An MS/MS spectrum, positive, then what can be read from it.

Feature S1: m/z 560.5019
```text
59.0499, int 17.9 "C3H7O+"
81.0704, int 5.3 "C6H9+"
86.0969, int 9.5 "C5H12N+"
95.0859, int 3.9 "C7H11+"
104.1073, int 3.8 "C5H14NO+"
109.1015, int 4.2 "C8H13+"
121.1016, int 4.6 "C9H13+"
364.7804, int 8.0
461.2746, int 18.0
560.5010, int 100.0 "C34H67NNaO3+ (precursor)"
```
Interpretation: Ion formula probably C34H67NNaO3+. Another ion of the same compound would help confirm this. (p = 0.83). It comes off at 61.7 min.

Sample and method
Organism: Vulcanidas insolatus
MS platform: Q Exactive
Preparation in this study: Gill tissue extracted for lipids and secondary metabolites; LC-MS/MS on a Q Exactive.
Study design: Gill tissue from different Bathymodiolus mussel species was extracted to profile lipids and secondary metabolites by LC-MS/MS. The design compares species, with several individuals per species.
Sample metadata: material: gill tissue
Study: Bathymodiolus comp
